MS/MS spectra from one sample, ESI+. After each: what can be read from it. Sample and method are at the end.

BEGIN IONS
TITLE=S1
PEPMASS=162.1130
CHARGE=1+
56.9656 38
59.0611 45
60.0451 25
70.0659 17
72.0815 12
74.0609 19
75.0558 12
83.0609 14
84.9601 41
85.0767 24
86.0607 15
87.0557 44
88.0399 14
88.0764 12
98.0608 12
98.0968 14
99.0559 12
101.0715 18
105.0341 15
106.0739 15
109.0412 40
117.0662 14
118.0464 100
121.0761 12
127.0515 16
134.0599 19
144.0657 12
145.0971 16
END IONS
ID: Best ion formula, uncertain: C7H16NO3+. Some main peaks are unassigned, so the spectrum may be mixed. tR 52 s.

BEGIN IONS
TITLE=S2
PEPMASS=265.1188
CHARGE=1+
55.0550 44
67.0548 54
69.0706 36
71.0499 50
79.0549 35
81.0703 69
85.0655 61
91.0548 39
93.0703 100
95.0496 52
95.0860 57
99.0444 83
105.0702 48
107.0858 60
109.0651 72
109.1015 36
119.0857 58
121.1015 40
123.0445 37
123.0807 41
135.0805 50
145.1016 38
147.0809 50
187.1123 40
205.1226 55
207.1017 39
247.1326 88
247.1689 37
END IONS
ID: Likely Phenylacetylglutamine, NC(=O)CCC(NC(=O)Cc1ccccc1)C(=O)O (C13H16N2O4, [M+H]+). Class: Carboxylic acids and derivatives. A better scan would help confirm this. (p = 0.75). tR 52 s.
Assigned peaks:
207.1017: C12H15O3+ (loss of CH2N2O)
147.0809: C10H11O+ (loss of C3H6N2O3)
145.1016: C11H13+ (loss of C2H4N2O4)
135.0805: C9H11O+ (loss of C4H6N2O3)
123.0807: C8H11O+ (loss of C5H6N2O3)
123.0445: C7H7O2+ (loss of C6H10N2O2)
121.1015: C9H13+ (loss of C4H4N2O4)
119.0857: C9H11+ (loss of C4H6N2O4)
109.1015: C8H13+ (loss of C5H4N2O4)
109.0651: C7H9O+ (loss of C6H8N2O3)
107.0858: C8H11+ (loss of C5H6N2O4)
105.0702: C8H9+ (loss of C5H8N2O4)
99.0444: C5H7O2+ (loss of C8H10N2O2)
95.0860: C7H11+ (loss of C6H6N2O4)
95.0496: C6H7O+ (loss of C7H10N2O3)
93.0703: C7H9+ (*Cc1ccccc1)
91.0548: C7H7+ benzyl/tropylium
85.0655: C5H9O+ (loss of C8H8N2O3)
81.0703: C6H9+ (loss of C7H8N2O4)
79.0549: C6H7+ (*c1ccccc1)
71.0499: C4H7O+ (loss of C9H10N2O3)
69.0706: C5H9+ (loss of C8H8N2O4)
67.0548: C5H7+ (loss of C8H10N2O4)
55.0550: C4H7+
Chance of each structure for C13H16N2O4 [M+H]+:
Phenylacetylglutamine, NC(=O)CCC(NC(=O)Cc1ccccc1)C(=O)O, p=75%
NC(=O)CCC(NC(=O)C=CC1C=CC=C1)C(=O)O (in silico), p=3%
not listed, p=22%

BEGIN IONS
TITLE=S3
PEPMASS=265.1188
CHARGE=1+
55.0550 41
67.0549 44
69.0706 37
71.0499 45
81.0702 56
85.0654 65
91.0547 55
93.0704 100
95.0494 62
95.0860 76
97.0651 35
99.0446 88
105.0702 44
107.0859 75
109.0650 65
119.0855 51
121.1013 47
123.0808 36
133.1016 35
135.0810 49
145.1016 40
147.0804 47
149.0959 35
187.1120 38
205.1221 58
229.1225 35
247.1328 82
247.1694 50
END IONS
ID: Likely Phenylacetylglutamine, NC(=O)CCC(NC(=O)Cc1ccccc1)C(=O)O (C13H16N2O4, [M+H]+). Class: Carboxylic acids and derivatives. A better scan would help confirm this. (p = 0.75). tR 53 s.
Assigned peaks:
149.0959: C10H13O+ (loss of C3H4N2O3)
147.0804: C10H11O+ (loss of C3H6N2O3)
145.1016: C11H13+ (loss of C2H4N2O4)
135.0810: C9H11O+ (loss of C4H6N2O3)
133.1016: C10H13+ (loss of C3H4N2O4)
123.0808: C8H11O+ (loss of C5H6N2O3)
121.1013: C9H13+ (loss of C4H4N2O4)
119.0855: C9H11+ (loss of C4H6N2O4)
109.0650: C7H9O+ (loss of C6H8N2O3)
107.0859: C8H11+ (loss of C5H6N2O4)
105.0702: C8H9+ (loss of C5H8N2O4)
99.0446: C5H7O2+ (loss of C8H10N2O2)
97.0651: C6H9O+ (loss of C7H8N2O3)
95.0860: C7H11+ (loss of C6H6N2O4)
95.0494: C6H7O+ (loss of C7H10N2O3)
93.0704: C7H9+ (*Cc1ccccc1)
91.0547: C7H7+ benzyl/tropylium
85.0654: C5H9O+ (loss of C8H8N2O3)
81.0702: C6H9+ (loss of C7H8N2O4)
71.0499: C4H7O+ (loss of C9H10N2O3)
69.0706: C5H9+ (loss of C8H8N2O4)
67.0549: C5H7+ (loss of C8H10N2O4)
55.0550: C4H7+
Chance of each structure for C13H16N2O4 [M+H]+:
Phenylacetylglutamine, NC(=O)CCC(NC(=O)Cc1ccccc1)C(=O)O, p=75%
NC(=O)CCC(NC(=O)C=CC1C=CC=C1)C(=O)O (in silico), p=3%
not listed, p=22%

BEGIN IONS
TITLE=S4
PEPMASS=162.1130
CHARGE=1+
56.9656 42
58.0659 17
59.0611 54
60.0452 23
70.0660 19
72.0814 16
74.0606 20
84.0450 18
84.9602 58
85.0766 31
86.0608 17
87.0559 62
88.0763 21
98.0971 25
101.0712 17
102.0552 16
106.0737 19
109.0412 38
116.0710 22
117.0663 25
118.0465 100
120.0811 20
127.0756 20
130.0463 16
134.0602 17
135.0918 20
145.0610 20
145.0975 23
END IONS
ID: Best ion formula, uncertain: C7H16NO3+. Some main peaks are unassigned, so the spectrum may be mixed. tR 53 s.

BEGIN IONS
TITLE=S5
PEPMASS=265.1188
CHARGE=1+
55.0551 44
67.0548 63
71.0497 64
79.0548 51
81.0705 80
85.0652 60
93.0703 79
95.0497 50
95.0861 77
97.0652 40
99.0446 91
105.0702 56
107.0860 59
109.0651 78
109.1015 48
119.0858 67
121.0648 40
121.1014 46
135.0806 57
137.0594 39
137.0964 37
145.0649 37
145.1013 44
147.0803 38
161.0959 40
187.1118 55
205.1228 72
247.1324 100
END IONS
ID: Composition C13H17N2O4+; not identified further. Class: Carboxylic acids and derivatives. A better scan would help confirm this. (p = 0.98). tR 53 s.
Assigned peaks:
161.0959: C11H13O+ (loss of C2H4N2O3)
147.0803: C10H11O+ (loss of C3H6N2O3)
145.1013: C11H13+ (loss of C2H4N2O4)
145.0649: C10H9O+ (loss of C3H8N2O3)
137.0964: C9H13O+ (loss of C4H4N2O3)
137.0594: C8H9O2+ (loss of C5H8N2O2)
135.0806: C9H11O+ (loss of C4H6N2O3)
121.1014: C9H13+ (loss of C4H4N2O4)
121.0648: C8H9O+ (loss of C5H8N2O3)
119.0858: C9H11+ (loss of C4H6N2O4)
109.1015: C8H13+ (loss of C5H4N2O4)
109.0651: C7H9O+ (loss of C6H8N2O3)
107.0860: C8H11+ (loss of C5H6N2O4)
105.0702: C8H9+ (loss of C5H8N2O4)
99.0446: C5H7O2+ (loss of C8H10N2O2)
97.0652: C6H9O+ (loss of C7H8N2O3)
95.0861: C7H11+ (loss of C6H6N2O4)
95.0497: C6H7O+ (loss of C7H10N2O3)
93.0703: C7H9+ (loss of C6H8N2O4)
85.0652: C5H9O+ (loss of C8H8N2O3)
81.0705: C6H9+ (loss of C7H8N2O4)
79.0548: C6H7+ (loss of C7H10N2O4)
71.0497: C4H7O+ (loss of C9H10N2O3)
67.0548: C5H7+ (loss of C8H10N2O4)
55.0551: C4H7+

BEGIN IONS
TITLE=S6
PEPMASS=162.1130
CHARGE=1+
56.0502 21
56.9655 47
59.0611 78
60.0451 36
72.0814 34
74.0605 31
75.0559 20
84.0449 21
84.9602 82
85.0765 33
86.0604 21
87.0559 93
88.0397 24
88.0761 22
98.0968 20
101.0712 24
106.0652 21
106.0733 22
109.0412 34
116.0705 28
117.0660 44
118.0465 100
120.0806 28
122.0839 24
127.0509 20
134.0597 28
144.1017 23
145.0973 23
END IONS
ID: Best ion formula, uncertain: C7H16NO3+. Some main peaks are unassigned, so the spectrum may be mixed. tR 54 s.

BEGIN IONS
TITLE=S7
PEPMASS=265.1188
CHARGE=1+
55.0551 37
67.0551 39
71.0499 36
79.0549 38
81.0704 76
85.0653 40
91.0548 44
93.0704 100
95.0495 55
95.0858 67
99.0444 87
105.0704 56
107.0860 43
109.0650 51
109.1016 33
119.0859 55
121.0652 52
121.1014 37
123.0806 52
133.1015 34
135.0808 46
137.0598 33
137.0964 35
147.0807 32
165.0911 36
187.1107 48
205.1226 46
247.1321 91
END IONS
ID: Likely Phenylacetylglutamine, NC(=O)CCC(NC(=O)Cc1ccccc1)C(=O)O (C13H16N2O4, [M+H]+). Class: Carboxylic acids and derivatives. A better scan would help confirm this. (p = 0.75). tR 54 s.
Assigned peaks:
165.0911: C10H13O2+ (loss of C3H4N2O2)
147.0807: C10H11O+ (loss of C3H6N2O3)
137.0964: C9H13O+ (loss of C4H4N2O3)
137.0598: C8H9O2+ (loss of C5H8N2O2)
135.0808: C9H11O+ (loss of C4H6N2O3)
133.1015: C10H13+ (loss of C3H4N2O4)
123.0806: C8H11O+ (loss of C5H6N2O3)
121.1014: C9H13+ (loss of C4H4N2O4)
121.0652: C8H9O+ (*C(=O)Cc1ccccc1)
119.0859: C9H11+ (loss of C4H6N2O4)
109.1016: C8H13+ (loss of C5H4N2O4)
109.0650: C7H9O+ (loss of C6H8N2O3)
107.0860: C8H11+ (loss of C5H6N2O4)
105.0704: C8H9+ (loss of C5H8N2O4)
99.0444: C5H7O2+ (loss of C8H10N2O2)
95.0858: C7H11+ (loss of C6H6N2O4)
95.0495: C6H7O+ (loss of C7H10N2O3)
93.0704: C7H9+ (*Cc1ccccc1)
91.0548: C7H7+ benzyl/tropylium
85.0653: C5H9O+ (loss of C8H8N2O3)
81.0704: C6H9+ (loss of C7H8N2O4)
79.0549: C6H7+ (*c1ccccc1)
71.0499: C4H7O+ (loss of C9H10N2O3)
67.0551: C5H7+ (loss of C8H10N2O4)
55.0551: C4H7+
Chance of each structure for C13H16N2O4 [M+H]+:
Phenylacetylglutamine, NC(=O)CCC(NC(=O)Cc1ccccc1)C(=O)O, p=75%
NC(=O)CCC(NC(=O)C=CC1C=CC=C1)C(=O)O (in silico), p=3%
not listed, p=22%

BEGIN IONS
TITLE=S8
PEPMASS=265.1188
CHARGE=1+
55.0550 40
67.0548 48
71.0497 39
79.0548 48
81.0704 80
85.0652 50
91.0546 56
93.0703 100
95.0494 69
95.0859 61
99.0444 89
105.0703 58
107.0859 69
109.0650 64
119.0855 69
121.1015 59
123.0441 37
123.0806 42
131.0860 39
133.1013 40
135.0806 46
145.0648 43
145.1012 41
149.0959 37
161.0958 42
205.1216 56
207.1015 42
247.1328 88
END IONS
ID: Likely Phenylacetylglutamine, NC(=O)CCC(NC(=O)Cc1ccccc1)C(=O)O (C13H16N2O4, [M+H]+). Class: Carboxylic acids and derivatives. A better scan would help confirm this. (p = 0.75). tR 54 s.
Assigned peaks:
207.1015: C12H15O3+ (loss of CH2N2O)
161.0958: C11H13O+ (loss of C2H4N2O3)
149.0959: C10H13O+ (loss of C3H4N2O3)
145.1012: C11H13+ (loss of C2H4N2O4)
145.0648: C10H9O+ (loss of C3H8N2O3)
135.0806: C9H11O+ (loss of C4H6N2O3)
133.1013: C10H13+ (loss of C3H4N2O4)
131.0860: C10H11+ (loss of C3H6N2O4)
123.0806: C8H11O+ (loss of C5H6N2O3)
123.0441: C7H7O2+ (loss of C6H10N2O2)
121.1015: C9H13+ (loss of C4H4N2O4)
119.0855: C9H11+ (loss of C4H6N2O4)
109.0650: C7H9O+ (loss of C6H8N2O3)
107.0859: C8H11+ (loss of C5H6N2O4)
105.0703: C8H9+ (loss of C5H8N2O4)
99.0444: C5H7O2+ (loss of C8H10N2O2)
95.0859: C7H11+ (loss of C6H6N2O4)
95.0494: C6H7O+ (loss of C7H10N2O3)
93.0703: C7H9+ (*Cc1ccccc1)
91.0546: C7H7+ benzyl/tropylium
85.0652: C5H9O+ (loss of C8H8N2O3)
81.0704: C6H9+ (loss of C7H8N2O4)
79.0548: C6H7+ (*c1ccccc1)
71.0497: C4H7O+ (loss of C9H10N2O3)
67.0548: C5H7+ (loss of C8H10N2O4)
55.0550: C4H7+
Chance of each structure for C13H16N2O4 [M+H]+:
Phenylacetylglutamine, NC(=O)CCC(NC(=O)Cc1ccccc1)C(=O)O, p=75%
NC(=O)CCC(NC(=O)C=CC1C=CC=C1)C(=O)O (in silico), p=3%
not listed, p=22%

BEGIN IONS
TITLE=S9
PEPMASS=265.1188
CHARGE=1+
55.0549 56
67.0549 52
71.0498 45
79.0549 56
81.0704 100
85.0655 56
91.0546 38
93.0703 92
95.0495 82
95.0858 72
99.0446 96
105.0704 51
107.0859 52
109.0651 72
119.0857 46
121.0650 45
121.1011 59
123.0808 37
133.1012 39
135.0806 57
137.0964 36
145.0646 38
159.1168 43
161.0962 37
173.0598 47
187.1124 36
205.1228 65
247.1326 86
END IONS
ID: Likely Phenylacetylglutamine, NC(=O)CCC(NC(=O)Cc1ccccc1)C(=O)O (C13H16N2O4, [M+H]+). Class: Carboxylic acids and derivatives. A better scan would help confirm this. (p = 0.75). tR 55 s.
Assigned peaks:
173.0598: C11H9O2+ (loss of C2H8N2O2)
161.0962: C11H13O+ (loss of C2H4N2O3)
159.1168: C12H15+ (loss of CH2N2O4)
145.0646: C10H9O+ (loss of C3H8N2O3)
137.0964: C9H13O+ (loss of C4H4N2O3)
135.0806: C9H11O+ (loss of C4H6N2O3)
133.1012: C10H13+ (loss of C3H4N2O4)
123.0808: C8H11O+ (loss of C5H6N2O3)
121.1011: C9H13+ (loss of C4H4N2O4)
121.0650: C8H9O+ (*C(=O)Cc1ccccc1)
119.0857: C9H11+ (loss of C4H6N2O4)
109.0651: C7H9O+ (loss of C6H8N2O3)
107.0859: C8H11+ (loss of C5H6N2O4)
105.0704: C8H9+ (loss of C5H8N2O4)
99.0446: C5H7O2+ (loss of C8H10N2O2)
95.0858: C7H11+ (loss of C6H6N2O4)
95.0495: C6H7O+ (loss of C7H10N2O3)
93.0703: C7H9+ (*Cc1ccccc1)
91.0546: C7H7+ benzyl/tropylium
85.0655: C5H9O+ (loss of C8H8N2O3)
81.0704: C6H9+ (loss of C7H8N2O4)
79.0549: C6H7+ (*c1ccccc1)
71.0498: C4H7O+ (loss of C9H10N2O3)
67.0549: C5H7+ (loss of C8H10N2O4)
55.0549: C4H7+
Chance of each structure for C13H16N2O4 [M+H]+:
Phenylacetylglutamine, NC(=O)CCC(NC(=O)Cc1ccccc1)C(=O)O, p=75%
NC(=O)CCC(NC(=O)C=CC1C=CC=C1)C(=O)O (in silico), p=3%
not listed, p=22%

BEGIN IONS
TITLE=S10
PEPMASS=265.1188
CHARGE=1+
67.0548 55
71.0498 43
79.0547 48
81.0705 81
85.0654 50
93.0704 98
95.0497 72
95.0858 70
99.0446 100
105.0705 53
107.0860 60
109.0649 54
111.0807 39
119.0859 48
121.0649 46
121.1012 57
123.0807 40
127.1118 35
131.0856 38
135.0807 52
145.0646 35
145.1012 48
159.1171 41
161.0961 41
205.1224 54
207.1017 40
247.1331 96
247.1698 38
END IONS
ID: Likely Phenylacetylglutamine, NC(=O)CCC(NC(=O)Cc1ccccc1)C(=O)O (C13H16N2O4, [M+H]+). Class: Carboxylic acids and derivatives. A better scan would help confirm this. (p = 0.75). tR 56 s.
Assigned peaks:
207.1017: C12H15O3+ (loss of CH2N2O)
161.0961: C11H13O+ (loss of C2H4N2O3)
159.1171: C12H15+ (loss of CH2N2O4)
145.1012: C11H13+ (loss of C2H4N2O4)
145.0646: C10H9O+ (loss of C3H8N2O3)
135.0807: C9H11O+ (loss of C4H6N2O3)
131.0856: C10H11+ (loss of C3H6N2O4)
123.0807: C8H11O+ (loss of C5H6N2O3)
121.1012: C9H13+ (loss of C4H4N2O4)
121.0649: C8H9O+ (*C(=O)Cc1ccccc1)
119.0859: C9H11+ (loss of C4H6N2O4)
111.0807: C7H11O+ (loss of C6H6N2O3)
109.0649: C7H9O+ (loss of C6H8N2O3)
107.0860: C8H11+ (loss of C5H6N2O4)
105.0705: C8H9+ (loss of C5H8N2O4)
99.0446: C5H7O2+ (loss of C8H10N2O2)
95.0858: C7H11+ (loss of C6H6N2O4)
95.0497: C6H7O+ (loss of C7H10N2O3)
93.0704: C7H9+ (*Cc1ccccc1)
85.0654: C5H9O+ (loss of C8H8N2O3)
81.0705: C6H9+ (loss of C7H8N2O4)
79.0547: C6H7+ (*c1ccccc1)
71.0498: C4H7O+ (loss of C9H10N2O3)
67.0548: C5H7+ (loss of C8H10N2O4)
Chance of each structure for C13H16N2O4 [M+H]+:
Phenylacetylglutamine, NC(=O)CCC(NC(=O)Cc1ccccc1)C(=O)O, p=75%
NC(=O)CCC(NC(=O)C=CC1C=CC=C1)C(=O)O (in silico), p=3%
not listed, p=22%

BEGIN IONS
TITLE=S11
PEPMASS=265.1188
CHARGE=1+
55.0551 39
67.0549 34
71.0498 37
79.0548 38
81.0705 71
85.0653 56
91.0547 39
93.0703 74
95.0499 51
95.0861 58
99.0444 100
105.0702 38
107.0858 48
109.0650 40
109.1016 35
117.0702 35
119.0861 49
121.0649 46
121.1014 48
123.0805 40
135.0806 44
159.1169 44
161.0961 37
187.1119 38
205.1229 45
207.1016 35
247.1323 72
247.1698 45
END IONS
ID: Likely Phenylacetylglutamine, NC(=O)CCC(NC(=O)Cc1ccccc1)C(=O)O (C13H16N2O4, [M+H]+). Class: Carboxylic acids and derivatives. A better scan would help confirm this. (p = 0.75). tR 56 s.
Assigned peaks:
207.1016: C12H15O3+ (loss of CH2N2O)
161.0961: C11H13O+ (loss of C2H4N2O3)
159.1169: C12H15+ (loss of CH2N2O4)
135.0806: C9H11O+ (loss of C4H6N2O3)
123.0805: C8H11O+ (loss of C5H6N2O3)
121.1014: C9H13+ (loss of C4H4N2O4)
121.0649: C8H9O+ (*C(=O)Cc1ccccc1)
119.0861: C9H11+ (loss of C4H6N2O4)
117.0702: C9H9+ (loss of C4H8N2O4)
109.1016: C8H13+ (loss of C5H4N2O4)
109.0650: C7H9O+ (loss of C6H8N2O3)
107.0858: C8H11+ (loss of C5H6N2O4)
105.0702: C8H9+ (loss of C5H8N2O4)
99.0444: C5H7O2+ (loss of C8H10N2O2)
95.0861: C7H11+ (loss of C6H6N2O4)
95.0499: C6H7O+ (loss of C7H10N2O3)
93.0703: C7H9+ (*Cc1ccccc1)
91.0547: C7H7+ benzyl/tropylium
85.0653: C5H9O+ (loss of C8H8N2O3)
81.0705: C6H9+ (loss of C7H8N2O4)
79.0548: C6H7+ (*c1ccccc1)
71.0498: C4H7O+ (loss of C9H10N2O3)
67.0549: C5H7+ (loss of C8H10N2O4)
55.0551: C4H7+
Chance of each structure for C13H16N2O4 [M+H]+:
Phenylacetylglutamine, NC(=O)CCC(NC(=O)Cc1ccccc1)C(=O)O, p=75%
NC(=O)CCC(NC(=O)C=CC1C=CC=C1)C(=O)O (in silico), p=3%
not listed, p=22%

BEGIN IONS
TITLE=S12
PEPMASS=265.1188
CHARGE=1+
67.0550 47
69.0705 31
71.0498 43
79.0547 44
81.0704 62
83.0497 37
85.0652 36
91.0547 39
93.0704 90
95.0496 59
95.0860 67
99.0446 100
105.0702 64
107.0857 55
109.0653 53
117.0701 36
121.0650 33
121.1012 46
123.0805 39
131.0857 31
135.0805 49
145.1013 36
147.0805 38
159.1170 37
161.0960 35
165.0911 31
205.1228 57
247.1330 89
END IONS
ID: Likely Phenylacetylglutamine, NC(=O)CCC(NC(=O)Cc1ccccc1)C(=O)O (C13H16N2O4, [M+H]+). Class: Carboxylic acids and derivatives. A better scan would help confirm this. (p = 0.74). tR 57 s.
Assigned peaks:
165.0911: C10H13O2+ (loss of C3H4N2O2)
161.0960: C11H13O+ (loss of C2H4N2O3)
159.1170: C12H15+ (loss of CH2N2O4)
147.0805: C10H11O+ (loss of C3H6N2O3)
145.1013: C11H13+ (loss of C2H4N2O4)
135.0805: C9H11O+ (loss of C4H6N2O3)
131.0857: C10H11+ (loss of C3H6N2O4)
123.0805: C8H11O+ (loss of C5H6N2O3)
121.1012: C9H13+ (loss of C4H4N2O4)
121.0650: C8H9O+ (*C(=O)Cc1ccccc1)
117.0701: C9H9+ (loss of C4H8N2O4)
109.0653: C7H9O+ (loss of C6H8N2O3)
107.0857: C8H11+ (loss of C5H6N2O4)
105.0702: C8H9+ (loss of C5H8N2O4)
99.0446: C5H7O2+ (loss of C8H10N2O2)
95.0860: C7H11+ (loss of C6H6N2O4)
95.0496: C6H7O+ (loss of C7H10N2O3)
93.0704: C7H9+ (*Cc1ccccc1)
91.0547: C7H7+ benzyl/tropylium
85.0652: C5H9O+ (loss of C8H8N2O3)
83.0497: C5H7O+ (loss of C8H10N2O3)
81.0704: C6H9+ (loss of C7H8N2O4)
79.0547: C6H7+ (*c1ccccc1)
71.0498: C4H7O+ (loss of C9H10N2O3)
69.0705: C5H9+ (loss of C8H8N2O4)
67.0550: C5H7+ (loss of C8H10N2O4)
Chance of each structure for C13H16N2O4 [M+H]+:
Phenylacetylglutamine, NC(=O)CCC(NC(=O)Cc1ccccc1)C(=O)O, p=74%
not listed, p=26%

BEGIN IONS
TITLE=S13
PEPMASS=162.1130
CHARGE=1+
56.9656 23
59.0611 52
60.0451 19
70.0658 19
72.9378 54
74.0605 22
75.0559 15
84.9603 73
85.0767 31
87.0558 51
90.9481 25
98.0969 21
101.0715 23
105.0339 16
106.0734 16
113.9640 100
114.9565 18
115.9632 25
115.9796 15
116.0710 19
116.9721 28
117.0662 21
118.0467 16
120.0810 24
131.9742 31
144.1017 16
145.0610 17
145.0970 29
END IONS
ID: Best ion formula, uncertain: C7H16NO3+. Some main peaks are unassigned, so the spectrum may be mixed. tR 57 s.

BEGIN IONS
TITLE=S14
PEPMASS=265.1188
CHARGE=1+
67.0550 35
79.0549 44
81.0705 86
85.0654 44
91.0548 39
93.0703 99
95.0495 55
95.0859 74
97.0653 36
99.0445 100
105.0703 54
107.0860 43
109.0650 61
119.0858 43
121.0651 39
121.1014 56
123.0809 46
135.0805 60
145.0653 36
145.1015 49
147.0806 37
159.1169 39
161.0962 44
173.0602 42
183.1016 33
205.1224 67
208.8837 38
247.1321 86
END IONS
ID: Likely Phenylacetylglutamine, NC(=O)CCC(NC(=O)Cc1ccccc1)C(=O)O (C13H16N2O4, [M+H]+). Class: Carboxylic acids and derivatives. A better scan would help confirm this. (p = 0.75). tR 58 s.
Assigned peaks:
183.1016: C10H15O3+ (loss of C3H2N2O)
173.0602: C11H9O2+ (loss of C2H8N2O2)
161.0962: C11H13O+ (loss of C2H4N2O3)
159.1169: C12H15+ (loss of CH2N2O4)
147.0806: C10H11O+ (loss of C3H6N2O3)
145.1015: C11H13+ (loss of C2H4N2O4)
145.0653: C10H9O+ (loss of C3H8N2O3)
135.0805: C9H11O+ (loss of C4H6N2O3)
123.0809: C8H11O+ (loss of C5H6N2O3)
121.1014: C9H13+ (loss of C4H4N2O4)
121.0651: C8H9O+ (*C(=O)Cc1ccccc1)
119.0858: C9H11+ (loss of C4H6N2O4)
109.0650: C7H9O+ (loss of C6H8N2O3)
107.0860: C8H11+ (loss of C5H6N2O4)
105.0703: C8H9+ (loss of C5H8N2O4)
99.0445: C5H7O2+ (loss of C8H10N2O2)
97.0653: C6H9O+ (loss of C7H8N2O3)
95.0859: C7H11+ (loss of C6H6N2O4)
95.0495: C6H7O+ (loss of C7H10N2O3)
93.0703: C7H9+ (*Cc1ccccc1)
91.0548: C7H7+ benzyl/tropylium
85.0654: C5H9O+ (loss of C8H8N2O3)
81.0705: C6H9+ (loss of C7H8N2O4)
79.0549: C6H7+ (*c1ccccc1)
67.0550: C5H7+ (loss of C8H10N2O4)
Chance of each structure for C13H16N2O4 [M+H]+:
Phenylacetylglutamine, NC(=O)CCC(NC(=O)Cc1ccccc1)C(=O)O, p=75%
NC(=O)CCC(NC(=O)C=CC1C=CC=C1)C(=O)O (in silico), p=3%
not listed, p=22%

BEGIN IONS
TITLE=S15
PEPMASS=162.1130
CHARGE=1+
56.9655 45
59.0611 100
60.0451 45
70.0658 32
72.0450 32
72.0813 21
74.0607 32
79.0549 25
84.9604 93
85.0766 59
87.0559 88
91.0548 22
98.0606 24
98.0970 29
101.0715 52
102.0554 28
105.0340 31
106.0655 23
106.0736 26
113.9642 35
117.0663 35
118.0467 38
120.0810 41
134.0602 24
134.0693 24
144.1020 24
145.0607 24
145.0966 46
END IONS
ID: Composition C7H16NO3+; not identified further. Some main peaks are unassigned, so the spectrum may be mixed. tR 58 s.

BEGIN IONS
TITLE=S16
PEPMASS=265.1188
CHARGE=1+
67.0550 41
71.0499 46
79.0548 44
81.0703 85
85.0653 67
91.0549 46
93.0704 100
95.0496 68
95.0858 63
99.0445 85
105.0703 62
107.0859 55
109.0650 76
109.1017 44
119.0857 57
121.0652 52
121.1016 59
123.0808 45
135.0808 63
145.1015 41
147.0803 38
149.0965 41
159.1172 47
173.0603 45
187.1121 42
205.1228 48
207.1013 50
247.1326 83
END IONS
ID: Likely Phenylacetylglutamine, NC(=O)CCC(NC(=O)Cc1ccccc1)C(=O)O (C13H16N2O4, [M+H]+). A better scan would help confirm this. (p = 0.75). tR 58 s.
Assigned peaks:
207.1013: C12H15O3+ (loss of CH2N2O)
173.0603: C11H9O2+ (loss of C2H8N2O2)
159.1172: C12H15+ (loss of CH2N2O4)
149.0965: C10H13O+ (loss of C3H4N2O3)
147.0803: C10H11O+ (loss of C3H6N2O3)
145.1015: C11H13+ (loss of C2H4N2O4)
135.0808: C9H11O+ (loss of C4H6N2O3)
123.0808: C8H11O+ (loss of C5H6N2O3)
121.1016: C9H13+ (loss of C4H4N2O4)
121.0652: C8H9O+ (*C(=O)Cc1ccccc1)
119.0857: C9H11+ (loss of C4H6N2O4)
109.1017: C8H13+ (loss of C5H4N2O4)
109.0650: C7H9O+ (loss of C6H8N2O3)
107.0859: C8H11+ (loss of C5H6N2O4)
105.0703: C8H9+ (loss of C5H8N2O4)
99.0445: C5H7O2+ (loss of C8H10N2O2)
95.0858: C7H11+ (loss of C6H6N2O4)
95.0496: C6H7O+ (loss of C7H10N2O3)
93.0704: C7H9+ (*Cc1ccccc1)
91.0549: C7H7+ benzyl/tropylium
85.0653: C5H9O+ (loss of C8H8N2O3)
81.0703: C6H9+ (loss of C7H8N2O4)
79.0548: C6H7+ (*c1ccccc1)
71.0499: C4H7O+ (loss of C9H10N2O3)
67.0550: C5H7+ (loss of C8H10N2O4)
Chance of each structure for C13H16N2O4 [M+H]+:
Phenylacetylglutamine, NC(=O)CCC(NC(=O)Cc1ccccc1)C(=O)O, p=75%
NC(=O)CCC(NC(=O)C=CC1C=CC=C1)C(=O)O (in silico), p=3%
not listed, p=22%

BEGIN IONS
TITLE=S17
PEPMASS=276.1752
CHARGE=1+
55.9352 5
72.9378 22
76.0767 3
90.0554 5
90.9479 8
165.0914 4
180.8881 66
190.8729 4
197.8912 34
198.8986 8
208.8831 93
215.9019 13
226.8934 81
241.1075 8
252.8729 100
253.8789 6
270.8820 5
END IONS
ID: Best ion formula, uncertain: C20H22N+. Some main peaks are unassigned, so the spectrum may be mixed. tR 58 s.

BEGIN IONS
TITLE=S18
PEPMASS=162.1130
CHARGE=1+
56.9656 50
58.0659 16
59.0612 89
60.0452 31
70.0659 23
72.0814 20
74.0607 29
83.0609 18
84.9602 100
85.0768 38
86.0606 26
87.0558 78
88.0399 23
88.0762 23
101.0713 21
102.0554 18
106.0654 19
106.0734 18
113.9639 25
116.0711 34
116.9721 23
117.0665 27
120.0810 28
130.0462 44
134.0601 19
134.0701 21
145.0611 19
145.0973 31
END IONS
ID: Composition C7H16NO3+; not identified further. Some main peaks are unassigned, so the spectrum may be mixed. tR 59 s.

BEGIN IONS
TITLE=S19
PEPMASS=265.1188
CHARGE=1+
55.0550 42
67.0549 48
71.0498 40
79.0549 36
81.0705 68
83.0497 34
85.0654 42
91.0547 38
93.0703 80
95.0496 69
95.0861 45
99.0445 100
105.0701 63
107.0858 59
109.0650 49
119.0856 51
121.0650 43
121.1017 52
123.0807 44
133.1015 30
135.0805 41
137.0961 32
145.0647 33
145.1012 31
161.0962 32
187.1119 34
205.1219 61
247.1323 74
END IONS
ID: Likely Phenylacetylglutamine, NC(=O)CCC(NC(=O)Cc1ccccc1)C(=O)O (C13H16N2O4, [M+H]+). Class: Carboxylic acids and derivatives. A better scan would help confirm this. (p = 0.75). tR 59 s.
Assigned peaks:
161.0962: C11H13O+ (loss of C2H4N2O3)
145.1012: C11H13+ (loss of C2H4N2O4)
145.0647: C10H9O+ (loss of C3H8N2O3)
137.0961: C9H13O+ (loss of C4H4N2O3)
135.0805: C9H11O+ (loss of C4H6N2O3)
133.1015: C10H13+ (loss of C3H4N2O4)
123.0807: C8H11O+ (loss of C5H6N2O3)
121.1017: C9H13+ (loss of C4H4N2O4)
121.0650: C8H9O+ (*C(=O)Cc1ccccc1)
119.0856: C9H11+ (loss of C4H6N2O4)
109.0650: C7H9O+ (loss of C6H8N2O3)
107.0858: C8H11+ (loss of C5H6N2O4)
105.0701: C8H9+ (loss of C5H8N2O4)
99.0445: C5H7O2+ (loss of C8H10N2O2)
95.0861: C7H11+ (loss of C6H6N2O4)
95.0496: C6H7O+ (loss of C7H10N2O3)
93.0703: C7H9+ (*Cc1ccccc1)
91.0547: C7H7+ benzyl/tropylium
85.0654: C5H9O+ (loss of C8H8N2O3)
83.0497: C5H7O+ (loss of C8H10N2O3)
81.0705: C6H9+ (loss of C7H8N2O4)
79.0549: C6H7+ (*c1ccccc1)
71.0498: C4H7O+ (loss of C9H10N2O3)
67.0549: C5H7+ (loss of C8H10N2O4)
55.0550: C4H7+
Chance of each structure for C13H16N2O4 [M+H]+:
Phenylacetylglutamine, NC(=O)CCC(NC(=O)Cc1ccccc1)C(=O)O, p=75%
NC(=O)CCC(NC(=O)C=CC1C=CC=C1)C(=O)O (in silico), p=3%
not listed, p=22%

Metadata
Source given for the study: chemicals
Mass spectrometer: Q Exactive Plus
Setting: Metal surface
Time: 45 min
Dose: 0.1 uM
Material: cyclobenzaprine
Data set: Swabbing Project Massive Documents data
